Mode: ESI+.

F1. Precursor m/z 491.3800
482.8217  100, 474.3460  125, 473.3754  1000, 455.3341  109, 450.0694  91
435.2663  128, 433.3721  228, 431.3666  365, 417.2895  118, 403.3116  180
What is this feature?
Best ion formula, uncertain: C29H51N2O4+. A better scan would help confirm this. RT 5106 s.

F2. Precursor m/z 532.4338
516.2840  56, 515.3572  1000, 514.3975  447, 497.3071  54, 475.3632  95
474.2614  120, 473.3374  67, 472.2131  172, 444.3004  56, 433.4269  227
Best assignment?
Best ion formula, uncertain: C33H58NO4+. A better scan would help confirm this. RT 5109 s.

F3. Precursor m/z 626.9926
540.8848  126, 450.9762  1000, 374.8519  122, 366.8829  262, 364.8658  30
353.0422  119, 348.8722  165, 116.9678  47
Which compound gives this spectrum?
Likely inorganic or metal-containing ion. Confidence 0.80. RT 5110 s.

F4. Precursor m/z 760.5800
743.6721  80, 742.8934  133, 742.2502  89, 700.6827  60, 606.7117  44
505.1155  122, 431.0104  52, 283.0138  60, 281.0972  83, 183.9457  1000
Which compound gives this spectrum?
Best ion formula, uncertain: C42H83NO8P+. A better scan would help confirm this. Much of the strong signal is not assigned to this ion. RT 5115 s.

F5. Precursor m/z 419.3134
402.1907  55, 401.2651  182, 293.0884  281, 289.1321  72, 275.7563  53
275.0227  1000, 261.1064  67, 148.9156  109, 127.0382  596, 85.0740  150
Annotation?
Best ion formula, uncertain: C26H43O4+. A better scan would help confirm this. Much of the strong signal is not assigned to this ion. RT 5123 s.

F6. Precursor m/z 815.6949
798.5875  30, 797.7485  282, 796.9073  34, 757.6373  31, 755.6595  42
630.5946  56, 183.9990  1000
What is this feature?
Best ion formula, uncertain: C47H96N2O6P+. A better scan would help confirm this. Confidence 0.83. RT 5129 s.
Peak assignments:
  183.9990 = C3H7NO6P+
  630.5946 = C38H81NO3P+

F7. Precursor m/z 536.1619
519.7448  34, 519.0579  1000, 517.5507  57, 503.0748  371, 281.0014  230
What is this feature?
Likely siloxane background ion. A better scan would help confirm this. Confidence 0.93. RT 5132 s.

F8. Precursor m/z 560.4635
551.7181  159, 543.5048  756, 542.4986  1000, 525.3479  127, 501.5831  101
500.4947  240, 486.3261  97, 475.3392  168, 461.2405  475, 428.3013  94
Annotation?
Best ion formula, uncertain: C35H62NO4+. A better scan would help confirm this. Much of the strong signal is not assigned to this ion. RT 5139 s.

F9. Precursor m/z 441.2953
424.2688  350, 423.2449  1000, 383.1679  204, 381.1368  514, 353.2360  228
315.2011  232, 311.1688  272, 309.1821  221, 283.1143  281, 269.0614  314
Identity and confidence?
Best ion formula, uncertain: C26H42NaO4+. Another ion of the same compound would help confirm this. Much of the strong signal is not assigned to this ion. RT 5140 s.

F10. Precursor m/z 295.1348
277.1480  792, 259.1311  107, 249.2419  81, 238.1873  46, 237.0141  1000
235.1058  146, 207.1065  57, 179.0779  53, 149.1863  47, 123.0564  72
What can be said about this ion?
Likely siloxane background ion. A better scan would help confirm this. Confidence 0.93. RT 5142 s.

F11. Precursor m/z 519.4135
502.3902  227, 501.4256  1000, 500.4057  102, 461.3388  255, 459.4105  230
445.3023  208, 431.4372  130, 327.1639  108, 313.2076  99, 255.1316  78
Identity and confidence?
Best ion formula, uncertain: C31H55N2O4+. A better scan would help confirm this. RT 5149 s.

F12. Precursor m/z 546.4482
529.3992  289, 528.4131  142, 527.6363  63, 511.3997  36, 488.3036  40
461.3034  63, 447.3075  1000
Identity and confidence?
Best ion formula, uncertain: C34H60NO4+. A better scan would help confirm this. Much of the strong signal is not assigned to this ion. RT 5157 s.

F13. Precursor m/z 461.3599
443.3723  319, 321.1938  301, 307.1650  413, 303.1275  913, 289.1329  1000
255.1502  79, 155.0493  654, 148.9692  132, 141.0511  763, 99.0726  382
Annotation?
The ion is C29H49O4+. A better scan would help confirm this. Much of the strong signal is not assigned to this ion. RT 5158 s.

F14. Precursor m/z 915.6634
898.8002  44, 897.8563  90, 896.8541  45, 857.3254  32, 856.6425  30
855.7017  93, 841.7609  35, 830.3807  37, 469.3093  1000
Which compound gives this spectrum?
Best ion formula, uncertain: C56H92NaO8+. Confidence 0.54. RT 5162 s.
Peak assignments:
  469.3093 = C33H41O2+

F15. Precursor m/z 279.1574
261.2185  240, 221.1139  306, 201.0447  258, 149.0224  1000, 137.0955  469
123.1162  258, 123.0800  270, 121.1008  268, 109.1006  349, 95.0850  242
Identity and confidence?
C16H23O4+; most likely C16H22O4 as [M+H]+. No structure assigned. Class: Benzene and substituted derivatives. Confidence 0.84. RT 5169 s.
Peak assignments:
  95.0850 = C7H11+
  109.1006 = C8H13+
  121.1008 = C9H13+
  123.0800 = C8H11O+
  123.1162 = C9H15+
  137.0955 = C9H13O+
  149.0224 = C8H5O3+
Ranked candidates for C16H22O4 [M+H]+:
  Dibutyl phthalate, CCCCOC(=O)c1ccccc1C(=O)OCCCC (0.30)
  MEHP, CCCCC(CC)COC(=O)c1ccccc1C(=O)O (0.05)
  Diisobutyl phthalate, CC(C)COC(=O)c1ccccc1C(=O)OCC(C)C (0.05)
  Octyl hydrogen phthalate, CCCCCCCCOC(=O)c1ccccc1C(=O)O (0.03)
  other (0.57)

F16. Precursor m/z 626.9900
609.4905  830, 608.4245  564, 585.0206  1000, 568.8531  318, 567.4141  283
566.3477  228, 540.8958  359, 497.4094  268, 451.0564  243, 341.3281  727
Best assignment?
Likely inorganic or metal-containing ion. A better scan would help confirm this. Confidence 0.78. RT 5175 s.

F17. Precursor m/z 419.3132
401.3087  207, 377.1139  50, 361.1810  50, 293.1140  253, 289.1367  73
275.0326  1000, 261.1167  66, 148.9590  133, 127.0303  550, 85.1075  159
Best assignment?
Best ion formula, uncertain: C26H43O4+. Much of the strong signal is not assigned to this ion. RT 5184 s.

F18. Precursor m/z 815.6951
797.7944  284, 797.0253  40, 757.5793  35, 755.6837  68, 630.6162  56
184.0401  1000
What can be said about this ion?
Best ion formula, uncertain: C47H96N2O6P+. A better scan would help confirm this. RT 5191 s.

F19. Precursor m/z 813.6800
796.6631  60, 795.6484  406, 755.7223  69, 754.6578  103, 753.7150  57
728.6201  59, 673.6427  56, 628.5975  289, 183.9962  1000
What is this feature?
Best ion formula, uncertain: C47H94N2O6P+. A better scan would help confirm this. RT 5192 s.

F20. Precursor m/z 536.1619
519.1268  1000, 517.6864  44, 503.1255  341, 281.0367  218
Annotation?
Likely siloxane background ion. A better scan would help confirm this. Confidence 0.93. RT 5193 s.

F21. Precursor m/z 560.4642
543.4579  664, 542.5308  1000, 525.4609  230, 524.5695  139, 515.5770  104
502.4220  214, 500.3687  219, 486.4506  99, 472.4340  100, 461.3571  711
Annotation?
Best ion formula, uncertain: C35H62NO4+. A better scan would help confirm this. Much of the strong signal is not assigned to this ion. RT 5200 s.

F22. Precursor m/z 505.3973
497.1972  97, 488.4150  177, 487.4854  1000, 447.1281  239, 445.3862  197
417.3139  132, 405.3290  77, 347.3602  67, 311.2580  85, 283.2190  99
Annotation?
Best ion formula, uncertain: C30H53N2O4+. A better scan would help confirm this. Much of the strong signal is not assigned to this ion. RT 5203 s.

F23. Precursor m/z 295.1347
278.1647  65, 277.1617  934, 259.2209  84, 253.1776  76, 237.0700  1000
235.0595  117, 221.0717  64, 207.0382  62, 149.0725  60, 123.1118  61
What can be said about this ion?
Likely siloxane background ion. A better scan would help confirm this. Confidence 0.93. RT 5205 s.

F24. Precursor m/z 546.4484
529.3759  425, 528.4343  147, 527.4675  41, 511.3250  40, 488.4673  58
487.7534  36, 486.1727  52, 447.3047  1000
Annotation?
Best ion formula, uncertain: C34H60NO4+. A better scan would help confirm this. Much of the strong signal is not assigned to this ion. RT 5219 s.

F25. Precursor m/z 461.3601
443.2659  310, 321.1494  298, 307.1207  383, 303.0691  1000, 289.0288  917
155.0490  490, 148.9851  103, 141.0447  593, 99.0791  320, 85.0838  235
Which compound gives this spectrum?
Best ion formula, uncertain: C29H49O4+. A better scan would help confirm this. Much of the strong signal is not assigned to this ion. RT 5219 s.

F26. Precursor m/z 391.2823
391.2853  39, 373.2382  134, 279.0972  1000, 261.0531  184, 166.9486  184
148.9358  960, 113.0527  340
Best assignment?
Best ion formula, uncertain: C24H39O4+. Another ion of the same compound would help confirm this. Much of the strong signal is not assigned to this ion. RT 5220 s.

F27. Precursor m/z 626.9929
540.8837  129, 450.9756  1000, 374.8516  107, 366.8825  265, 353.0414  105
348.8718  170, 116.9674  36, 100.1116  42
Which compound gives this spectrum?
Likely inorganic or metal-containing ion. Confidence 0.80. RT 5235 s.

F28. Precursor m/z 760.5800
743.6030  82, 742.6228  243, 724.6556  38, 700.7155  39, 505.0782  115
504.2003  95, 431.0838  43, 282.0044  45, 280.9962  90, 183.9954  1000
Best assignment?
Best ion formula, uncertain: C42H83NO8P+. A better scan would help confirm this. RT 5239 s.

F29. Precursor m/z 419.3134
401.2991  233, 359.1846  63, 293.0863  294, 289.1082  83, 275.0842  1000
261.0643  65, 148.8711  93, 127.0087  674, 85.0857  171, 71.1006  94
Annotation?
Best ion formula, uncertain: C26H43O4+. A better scan would help confirm this. Much of the strong signal is not assigned to this ion. RT 5246 s.

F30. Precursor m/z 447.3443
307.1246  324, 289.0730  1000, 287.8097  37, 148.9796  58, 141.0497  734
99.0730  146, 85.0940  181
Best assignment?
Best ion formula, uncertain: C28H47O4+. A better scan would help confirm this. Much of the strong signal is not assigned to this ion. RT 5251 s.

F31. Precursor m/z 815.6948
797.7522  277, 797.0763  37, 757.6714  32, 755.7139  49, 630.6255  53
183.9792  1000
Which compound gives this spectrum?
The ion is C47H96N2O6P+. A better scan would help confirm this. RT 5253 s.

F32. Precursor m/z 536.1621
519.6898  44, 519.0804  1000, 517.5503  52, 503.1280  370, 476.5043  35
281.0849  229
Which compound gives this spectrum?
Likely siloxane background ion. A better scan would help confirm this. Confidence 0.93. RT 5255 s.

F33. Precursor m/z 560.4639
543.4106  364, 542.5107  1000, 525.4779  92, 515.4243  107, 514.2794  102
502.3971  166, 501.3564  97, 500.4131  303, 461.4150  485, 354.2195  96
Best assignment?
Best ion formula, uncertain: C35H62NO4+. A better scan would help confirm this. RT 5261 s.

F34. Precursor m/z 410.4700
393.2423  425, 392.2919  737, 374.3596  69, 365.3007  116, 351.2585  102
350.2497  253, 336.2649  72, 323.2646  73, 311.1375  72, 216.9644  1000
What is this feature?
Best ion formula, uncertain: C28H60N+. A better scan would help confirm this. Much of the strong signal is not assigned to this ion. RT 5262 s.

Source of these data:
Organism or sample type: Mus musculus
Mass spectrometer: LTQ Orbitrap Velos
Method: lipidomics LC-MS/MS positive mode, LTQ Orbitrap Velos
Time: 4 days
Material: lung
Title: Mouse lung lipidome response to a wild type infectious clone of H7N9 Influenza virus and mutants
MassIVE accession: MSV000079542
